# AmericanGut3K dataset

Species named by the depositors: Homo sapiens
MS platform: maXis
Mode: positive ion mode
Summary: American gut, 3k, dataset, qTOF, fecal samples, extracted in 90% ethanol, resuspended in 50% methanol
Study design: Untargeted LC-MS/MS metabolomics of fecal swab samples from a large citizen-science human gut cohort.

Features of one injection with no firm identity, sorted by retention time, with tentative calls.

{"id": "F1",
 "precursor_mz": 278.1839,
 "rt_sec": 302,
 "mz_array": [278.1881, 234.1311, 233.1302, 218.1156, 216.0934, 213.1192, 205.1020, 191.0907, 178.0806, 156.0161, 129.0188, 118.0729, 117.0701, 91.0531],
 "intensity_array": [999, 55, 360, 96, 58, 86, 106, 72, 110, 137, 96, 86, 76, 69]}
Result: No confident formula. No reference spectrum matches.

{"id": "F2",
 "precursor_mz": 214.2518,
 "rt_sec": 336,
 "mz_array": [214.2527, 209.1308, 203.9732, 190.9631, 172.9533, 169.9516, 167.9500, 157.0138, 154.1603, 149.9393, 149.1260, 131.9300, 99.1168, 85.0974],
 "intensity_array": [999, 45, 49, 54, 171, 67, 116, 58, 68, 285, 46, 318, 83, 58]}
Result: Ion formula probably C14H32N+. A better scan would help confirm this.

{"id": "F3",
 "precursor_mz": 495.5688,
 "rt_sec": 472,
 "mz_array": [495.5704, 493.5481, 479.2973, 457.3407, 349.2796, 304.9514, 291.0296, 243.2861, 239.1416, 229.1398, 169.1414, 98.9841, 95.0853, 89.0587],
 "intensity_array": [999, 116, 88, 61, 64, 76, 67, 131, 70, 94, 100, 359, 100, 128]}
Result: Fragments with one fitting formula: 95.0853 C7H11+, 89.0587 C4H9O2+. Commonly read as 89.0587 (polyethylene glycol unit), though other structures fit. No confident formula. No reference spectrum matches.

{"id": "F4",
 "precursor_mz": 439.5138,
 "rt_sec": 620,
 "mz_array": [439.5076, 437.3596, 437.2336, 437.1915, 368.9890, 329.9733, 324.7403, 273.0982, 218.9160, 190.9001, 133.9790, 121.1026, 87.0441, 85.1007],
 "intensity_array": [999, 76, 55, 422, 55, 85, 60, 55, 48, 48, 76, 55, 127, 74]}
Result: Fragments with one fitting formula: 87.0441 C4H7O2+, 85.1007 C6H13+. No confident formula. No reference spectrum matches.
